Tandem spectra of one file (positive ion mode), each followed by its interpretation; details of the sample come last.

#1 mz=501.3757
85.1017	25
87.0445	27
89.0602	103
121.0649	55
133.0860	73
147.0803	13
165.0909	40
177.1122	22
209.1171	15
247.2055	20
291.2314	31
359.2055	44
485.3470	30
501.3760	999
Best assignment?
Ion C26H54NaO7+, likely [M+Na]+ of C26H54O7; structure open. This ion alone may not settle the call. It comes off at 5.7 min.
Annotated peaks: 85.1017 C6H13+; 87.0445 C4H7O2+; 121.0649 C8H9O+; 147.0803 C10H11O+; 165.0909 C10H13O2+; 209.1171 C12H17O3+; 247.2055 C17H27O+; 359.2055 C16H32NaO7+; 485.3470 C25H50NaO7+ (loss of CH4); 501.3760 precursor

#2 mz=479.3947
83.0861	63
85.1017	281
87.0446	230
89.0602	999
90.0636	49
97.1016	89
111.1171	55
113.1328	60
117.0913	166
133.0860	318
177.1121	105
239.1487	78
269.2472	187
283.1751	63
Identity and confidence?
[M+H]+ of C26H54O7; a weak lead is 3,6,9,12,15,18-Hexaoxadotriacontan-1-ol, CCCCCCCCCCCCCCOCCOCCOCCOCCOCCOCCO or something close to it. It comes off at 5.7 min.
Chance of each structure for C26H54O7 [M+H]+: 55% 3,6,9,12,15,18-Hexaoxadotriacontan-1-ol, CCCCCCCCCCCCCCOCCOCCOCCOCCOCCOCCO; 45% not listed
Annotated peaks: 83.0861 C6H11+; 85.1017 C6H13+; 87.0446 C4H7O2+; 97.1016 C7H13+; 111.1171 C8H15+; 113.1328 C8H17+; 117.0913 C6H13O2+; 239.1487 C10H23O6+; 283.1751 C12H27O7+

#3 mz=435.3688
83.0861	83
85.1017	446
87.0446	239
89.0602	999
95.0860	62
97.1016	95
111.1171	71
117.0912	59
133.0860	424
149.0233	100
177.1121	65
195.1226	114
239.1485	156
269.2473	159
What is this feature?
[M+H]+ of C24H50O6; a weak lead is CCCCCCCCCCCCCCOCCOCCOCCOCCOCCO or something close to it. It comes off at 5.7 min.
Annotated peaks: 83.0861 C6H11+; 85.1017 C6H13+; 87.0446 C4H7O2+; 95.0860 C7H11+; 97.1016 C7H13+; 111.1171 C8H15+; 117.0912 C6H13O2+; 195.1226 C8H19O5+; 239.1485 C10H23O6+

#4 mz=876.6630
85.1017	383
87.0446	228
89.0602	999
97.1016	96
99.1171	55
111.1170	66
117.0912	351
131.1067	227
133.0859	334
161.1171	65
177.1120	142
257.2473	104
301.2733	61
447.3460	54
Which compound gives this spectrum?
[M+NH4]+ of C44H90O15; a weak lead is CCCCCCCCCCCCCCCCOCCOCCOCCOCCOCCOCCOCCOCCOCCOCCOCCOCCOCCOCCO or something close to it. It comes off at 5.8 min.
Chance of each structure for C44H90O15 [M+NH4]+: 43% CCCCCCCCCCCCCCCCOCCOCCOCCOCCOCCOCCOCCOCCOCCOCCOCCOCCOCCOCCO; 57% not listed
Annotated peaks: 85.1017 C6H13+; 87.0446 C4H7O2+; 89.0602 C4H9O2+; 97.1016 C7H13+; 99.1171 C7H15+; 111.1170 C8H15+; 117.0912 C6H13O2+; 131.1067 C7H15O2+; 133.0859 C6H13O3+; 161.1171 C8H17O3+; 177.1120 C8H17O4+; 257.2473 C16H33O2+; 301.2733 C18H37O3+; 447.3460 C28H47O4+

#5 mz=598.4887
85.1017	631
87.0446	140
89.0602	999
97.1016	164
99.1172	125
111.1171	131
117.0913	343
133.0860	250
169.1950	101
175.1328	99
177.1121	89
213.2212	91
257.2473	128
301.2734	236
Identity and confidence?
Ion C31H68NO9+, likely [M+NH4]+ of C31H64O9; structure open. It comes off at 5.8 min.
Chance of each structure for C31H64O9 [M+NH4]+: 9% CCCCCCCCCCCCOCCOCCOCCOCCOCCOCCOCCOCCOC(C)C; 4% CCCCCCCCCCCCOCC(C)OCC(C)OCC(C)OCCOCCOCCOCCOCCO; 87% not listed
Annotated peaks: 85.1017 C6H13+; 87.0446 C4H7O2+; 97.1016 C7H13+; 99.1172 C7H15+; 111.1171 C8H15+; 117.0913 C6H13O2+; 169.1950 C12H25+; 175.1328 C9H19O3+; 213.2212 C14H29O+; 257.2473 C16H33O2+; 301.2734 C18H37O3+

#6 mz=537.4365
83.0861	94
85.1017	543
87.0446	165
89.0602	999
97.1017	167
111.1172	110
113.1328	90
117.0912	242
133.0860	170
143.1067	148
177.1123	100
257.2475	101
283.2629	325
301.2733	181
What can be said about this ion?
Ion C29H61O8+, likely [M+H]+ of C29H60O8; structure open. Likely class: Organooxygen compounds. It comes off at 5.8 min.
Chance of each structure for C29H60O8 [M+H]+: 11% CCCCCCCCCCCCOCCOCCOCCOCCOCCOCCOCCOC(C)C; 10% CCCCCCCCCCCCOCCOCCOCCOCCOCCCCCOCCOCCO; 4% CCCCCCCCCCCCOCC(C)OCC(C)OCC(C)OCCOCCOCCOCCO; 75% not listed
Annotated peaks: 83.0861 C6H11+; 85.1017 C6H13+; 87.0446 C4H7O2+; 97.1017 C7H13+; 111.1172 C8H15+; 113.1328 C8H17+; 117.0912 C6H13O2+; 143.1067 C8H15O2+; 257.2475 C16H33O2+; 283.2629 C18H35O2+; 301.2733 C18H37O3+

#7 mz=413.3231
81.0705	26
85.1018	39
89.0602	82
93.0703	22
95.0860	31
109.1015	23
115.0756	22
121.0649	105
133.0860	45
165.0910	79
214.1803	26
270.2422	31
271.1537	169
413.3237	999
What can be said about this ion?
The ion is C22H46NaO5+. This ion alone may not settle the call. It comes off at 5.8 min.
Annotated peaks: 81.0705 C6H9+; 85.1018 C6H13+; 93.0703 C7H9+; 95.0860 C7H11+; 109.1015 C8H13+; 115.0756 C6H11O2+; 121.0649 C8H9O+; 413.3237 precursor

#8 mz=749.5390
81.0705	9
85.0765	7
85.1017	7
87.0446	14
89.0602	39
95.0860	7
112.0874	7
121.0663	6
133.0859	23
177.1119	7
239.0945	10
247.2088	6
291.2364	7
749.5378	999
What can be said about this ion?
Ion formula probably C38H78NaO12+. This ion alone may not settle the call. It comes off at 5.8 min.
Annotated peaks: 81.0705 C6H9+; 85.1017 C6H13+; 87.0446 C4H7O2+; 89.0602 C4H9O2+; 95.0860 C7H11+; 133.0859 C6H13O3+; 177.1119 C8H17O4+; 749.5378 precursor

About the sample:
Source given for the study: environmental samples
Acquired on: Q Exactive
Study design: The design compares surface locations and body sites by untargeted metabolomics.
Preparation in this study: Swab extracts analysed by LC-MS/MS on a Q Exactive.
Area: Driver
Material: car surface swab
Study: MS Human habitat Group 3
Accession: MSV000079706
